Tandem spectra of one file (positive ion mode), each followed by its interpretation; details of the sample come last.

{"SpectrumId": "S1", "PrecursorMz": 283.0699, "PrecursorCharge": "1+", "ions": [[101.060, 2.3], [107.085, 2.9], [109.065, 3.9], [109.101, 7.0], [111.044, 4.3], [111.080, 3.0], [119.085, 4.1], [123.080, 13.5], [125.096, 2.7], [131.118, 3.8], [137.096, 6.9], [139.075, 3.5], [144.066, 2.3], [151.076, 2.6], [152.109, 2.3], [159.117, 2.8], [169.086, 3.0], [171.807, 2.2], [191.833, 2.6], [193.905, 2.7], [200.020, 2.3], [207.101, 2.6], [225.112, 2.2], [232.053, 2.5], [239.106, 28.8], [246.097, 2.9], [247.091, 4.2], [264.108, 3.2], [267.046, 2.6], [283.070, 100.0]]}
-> Low-mass fragments fit 151.076 C9H11O2+, 144.066 C6H10NO3+, 131.118 C6H15N2O+, 119.085 C9H11+, 111.044 C6H7O2+, 109.065 C7H9O+, 101.060 C5H9O2+. No confident formula. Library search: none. tR 7.0 min.

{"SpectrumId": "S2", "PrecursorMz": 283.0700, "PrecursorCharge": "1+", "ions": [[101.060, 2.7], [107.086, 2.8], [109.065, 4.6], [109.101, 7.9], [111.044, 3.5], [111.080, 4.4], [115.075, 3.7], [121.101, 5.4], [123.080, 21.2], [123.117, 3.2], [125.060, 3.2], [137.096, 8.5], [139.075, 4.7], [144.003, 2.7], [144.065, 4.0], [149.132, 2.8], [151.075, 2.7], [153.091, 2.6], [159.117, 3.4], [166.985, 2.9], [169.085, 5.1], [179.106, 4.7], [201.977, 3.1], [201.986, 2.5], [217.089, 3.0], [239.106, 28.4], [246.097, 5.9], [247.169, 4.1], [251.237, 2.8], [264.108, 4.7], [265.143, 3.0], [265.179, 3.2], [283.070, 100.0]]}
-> Low-mass fragments fit 144.065 C6H10NO3+, 125.060 C7H9O2+, 109.065 C7H9O+, 101.060 C5H9O2+. No confident formula. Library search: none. tR 7.6 min.

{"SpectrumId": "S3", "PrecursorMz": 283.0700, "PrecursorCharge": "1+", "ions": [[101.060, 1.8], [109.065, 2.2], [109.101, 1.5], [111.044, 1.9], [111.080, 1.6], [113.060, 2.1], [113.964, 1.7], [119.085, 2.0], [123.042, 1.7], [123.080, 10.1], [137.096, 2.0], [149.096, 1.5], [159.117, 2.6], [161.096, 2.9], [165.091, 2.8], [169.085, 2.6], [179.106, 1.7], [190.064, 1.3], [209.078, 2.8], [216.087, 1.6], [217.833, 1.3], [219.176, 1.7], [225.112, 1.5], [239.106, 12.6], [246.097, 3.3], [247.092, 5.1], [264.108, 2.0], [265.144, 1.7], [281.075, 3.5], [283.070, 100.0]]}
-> Low-mass fragments fit 119.085 C9H11+, 113.060 C6H9O2+, 111.044 C6H7O2+, 109.065 C7H9O+, 101.060 C5H9O2+. No confident formula. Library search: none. tR 5.9 min.

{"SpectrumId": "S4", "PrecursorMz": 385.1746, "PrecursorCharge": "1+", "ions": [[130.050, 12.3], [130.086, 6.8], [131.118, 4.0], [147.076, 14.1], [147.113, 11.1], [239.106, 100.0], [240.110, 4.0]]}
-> Low-mass fragments fit 147.113 C6H15N2O2+, 147.076 C5H11N2O3+, 130.086 C6H12NO2+, 130.050 C5H8NO3+. Tentative formulas, best first: C21H25N2O5+, score 0.45. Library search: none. tR 1.6 min.

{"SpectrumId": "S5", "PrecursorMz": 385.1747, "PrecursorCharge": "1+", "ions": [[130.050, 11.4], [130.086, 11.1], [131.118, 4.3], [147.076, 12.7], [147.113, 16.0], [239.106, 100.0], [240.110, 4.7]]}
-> Low-mass fragments fit 147.113 C6H15N2O2+, 147.076 C5H11N2O3+, 130.086 C6H12NO2+, 130.050 C5H8NO3+. Tentative formulas, best first: C21H25N2O5+, score 0.48. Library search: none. tR 0.7 min.

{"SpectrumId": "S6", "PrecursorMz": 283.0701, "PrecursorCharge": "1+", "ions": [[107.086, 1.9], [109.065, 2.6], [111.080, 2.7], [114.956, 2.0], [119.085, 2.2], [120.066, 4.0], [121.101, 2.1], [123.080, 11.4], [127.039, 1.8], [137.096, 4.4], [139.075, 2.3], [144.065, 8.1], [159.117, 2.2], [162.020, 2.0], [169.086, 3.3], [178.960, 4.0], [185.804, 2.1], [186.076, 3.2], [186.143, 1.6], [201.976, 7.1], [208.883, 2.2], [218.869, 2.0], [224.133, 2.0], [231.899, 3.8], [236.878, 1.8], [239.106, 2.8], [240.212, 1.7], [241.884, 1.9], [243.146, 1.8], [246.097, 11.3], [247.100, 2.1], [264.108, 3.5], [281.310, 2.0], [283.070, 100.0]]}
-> Low-mass fragments fit 144.065 C6H10NO3+, 127.039 C6H7O3+, 120.066 C4H10NO3+, 119.085 C9H11+, 109.065 C7H9O+. No confident formula. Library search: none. tR 10.8 min.

{"SpectrumId": "S7", "PrecursorMz": 309.1652, "PrecursorCharge": "1+", "ions": [[110.060, 16.0, "C6H8NO+ (loss of C6H17NO6)"], [111.044, 11.5, "C6H7O2+ (loss of C6H18N2O5)"], [126.055, 6.0, "C6H8NO2+ (loss of C6H17NO5)"], [128.071, 84.3, "C6H10NO2+ (loss of C6H15NO5)"], [130.050, 66.8, "C5H8NO3+ (loss of C7H17NO4)"], [130.086, 36.8, "C6H12NO2+ (loss of C6H13NO5)"], [142.050, 6.0, "C6H8NO3+ (loss of C6H17NO4)"], [144.065, 5.9, "C6H10NO3+ (loss of C6H15NO4)"], [147.076, 17.1, "C5H11N2O3+ (loss of C7H14O4)"], [147.113, 15.3, "C6H15N2O2+ (loss of C6H10O5)"], [157.061, 8.6, "C6H9N2O3+ (loss of C6H16O4)"], [162.055, 7.6, "C9H8NO2+ (loss of C3H17NO5)"], [176.071, 5.4, "C10H10NO2+ (loss of C2H15NO5)"], [180.065, 6.4, "C9H10NO3+ (loss of C3H15NO4)"], [192.065, 10.2, "C10H10NO3+ (loss of C2H15NO4)"], [208.060, 65.7], [209.092, 6.9, "C10H13N2O3+ (loss of C2H12O4)"], [212.128, 6.5, "C11H18NO3+ (loss of CH7NO4)"], [225.087, 74.9, "C10H13N2O4+ (loss of C2H12O3)"], [225.123, 90.8, "C11H17N2O3+ (loss of CH8O4)"], [226.071, 8.5], [226.090, 5.5], [226.127, 6.2], [237.087, 11.5], [238.071, 16.0], [255.097, 5.5], [255.134, 7.4, "C12H19N2O4+ (loss of 3 H2O)"], [256.081, 16.2], [256.118, 5.3, "C12H18NO5+ (loss of 2 H2O + NH3)"], [273.108, 100.0], [273.144, 56.6, "C12H21N2O5+ (loss of 2 H2O)"], [274.111, 6.6], [274.128, 6.0, "C12H20NO6+ (loss of H2O + NH3)"], [291.119, 40.5], [291.155, 35.1, "C12H23N2O6+ (loss of H2O)"], [309.165, 54.6, "C12H25N2O7+ precursor"]]}
-> C12H25N2O7+; most likely C12H24N2O7 as [M+H]+. No structure assigned. Estimated probability 0.99. tR 1.3 min.
Candidates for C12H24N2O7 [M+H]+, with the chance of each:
  fructosyl-lysine, NC(CCCCNCC(=O)C(O)C(O)C(O)CO)C(=O)O (0.28)
  e-Fructoselysine, NC(CCCCNCC1(O)OC(CO)C(O)C1O)C(=O)O (0.04)
  something else (0.68)

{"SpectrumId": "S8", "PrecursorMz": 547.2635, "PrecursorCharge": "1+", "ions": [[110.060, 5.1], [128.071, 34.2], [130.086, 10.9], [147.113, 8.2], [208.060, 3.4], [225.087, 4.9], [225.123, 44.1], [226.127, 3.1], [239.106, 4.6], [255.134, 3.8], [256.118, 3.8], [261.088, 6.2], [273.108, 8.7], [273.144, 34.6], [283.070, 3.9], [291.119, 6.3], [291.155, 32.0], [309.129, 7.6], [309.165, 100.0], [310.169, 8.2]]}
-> Low-mass fragments fit 147.113 C6H15N2O2+, 130.086 C6H12NO2+, 128.071 C6H10NO2+, 110.060 C6H8NO+. Tentative formulas, best first: C28H39N2O9+, score 0.17. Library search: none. tR 0.7 min.

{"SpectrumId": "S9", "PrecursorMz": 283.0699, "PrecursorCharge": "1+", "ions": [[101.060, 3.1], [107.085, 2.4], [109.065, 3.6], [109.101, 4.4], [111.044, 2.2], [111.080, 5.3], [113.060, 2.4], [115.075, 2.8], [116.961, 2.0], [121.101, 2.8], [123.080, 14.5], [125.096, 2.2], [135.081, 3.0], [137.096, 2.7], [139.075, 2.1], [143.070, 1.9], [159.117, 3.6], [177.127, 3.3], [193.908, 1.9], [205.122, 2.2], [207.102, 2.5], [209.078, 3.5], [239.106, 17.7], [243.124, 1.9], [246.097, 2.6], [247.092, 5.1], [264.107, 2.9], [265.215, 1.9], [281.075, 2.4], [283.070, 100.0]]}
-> Low-mass fragments fit 143.070 C7H11O3+, 135.081 C9H11O+, 113.060 C6H9O2+, 111.044 C6H7O2+, 109.065 C7H9O+, 101.060 C5H9O2+. No confident formula. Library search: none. tR 6.4 min.

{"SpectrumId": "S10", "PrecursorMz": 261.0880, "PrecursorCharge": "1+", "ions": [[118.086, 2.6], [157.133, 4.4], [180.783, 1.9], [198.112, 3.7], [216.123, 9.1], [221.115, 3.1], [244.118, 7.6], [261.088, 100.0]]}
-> No confident formula. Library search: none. tR 10.8 min.

{"SpectrumId": "S11", "PrecursorMz": 471.2182, "PrecursorCharge": "1+", "ions": [[111.044, 7.4, "C6H7O2+"], [128.071, 11.5, "C6H10NO2+"], [130.086, 12.1, "C6H12NO2+"], [156.102, 5.7, "C8H14NO2+"], [164.107, 21.3, "C10H14NO+"], [194.117, 14.8, "C11H16NO2+"], [200.128, 6.2, "C10H18NO3+"], [212.128, 44.5, "C11H18NO3+"], [225.124, 19.7, "C11H17N2O3+"], [228.123, 12.6, "C11H18NO4+"], [230.139, 21.1, "C11H20NO4+"], [239.106, 6.6], [246.134, 33.7, "C11H20NO5+"], [256.118, 6.7, "C12H18NO5+"], [259.144, 5.6, "C15H19N2O2+"], [262.007, 7.1], [272.113, 11.9], [273.144, 8.8, "C12H21N2O5+ (loss of C6H14O7)"], [274.129, 13.0, "C12H20NO6+ (loss of C6H15NO6)"], [274.152, 6.1], [290.123, 13.6, "C12H20NO7+ (loss of C6H15NO5)"], [291.155, 11.0, "C12H23N2O6+ (loss of C6H12O6)"], [292.017, 12.9], [307.165, 9.4, "C16H23N2O4+ (loss of C2H12O8)"], [309.165, 9.4, "C12H25N2O7+ (loss of C6H10O5)"], [310.028, 18.6], [355.187, 7.1, "C17H27N2O6+ (loss of CH8O6)"], [369.165, 14.1, "C17H25N2O7+ (loss of CH10O5)"], [387.176, 9.6, "C17H27N2O8+ (loss of CH8O4)"], [399.177, 6.9, "C18H27N2O8+ (loss of H8O4)"], [417.186, 21.4, "C18H29N2O9+ (loss of 3 H2O)"], [435.198, 62.4, "C18H31N2O10+ (loss of 2 H2O)"], [436.202, 7.7], [453.208, 65.2, "C18H33N2O11+ (loss of H2O)"], [454.210, 6.8], [471.218, 100.0, "C18H35N2O12+ precursor"]]}
-> [M+H]+ of C18H34N2O12; a weak lead is O=C(O)C(CCCCNCC(=O)C(O)C(O)C(O)CO)NCC(=O)C(O)C(O)C(O)CO or something close to it. Estimated probability 0.51. tR 1.6 min.
Candidates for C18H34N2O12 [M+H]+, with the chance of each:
  O=C(O)C(CCCCNCC(=O)C(O)C(O)C(O)CO)NCC(=O)C(O)C(O)C(O)CO (0.33)
  NC(CCCCNCC(=O)C(O)C(OC1OC(CO)C(O)C(O)C1O)C(O)CO)C(=O)O (0.10)
  NC(CCCCNCC1(O)OCC(O)C(OC2OC(CO)C(O)C(O)C2O)C1O)C(=O)O (0.03)
  something else (0.54)

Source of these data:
Source: Mus musculus
Instrument: Q Exactive
Material: primary neuronal culture
Extract: methanol-water (1:1), C18 fractions
Method: Q Exactive, C18 reverse phase, ESI positive, data-dependent MS/MS
Project: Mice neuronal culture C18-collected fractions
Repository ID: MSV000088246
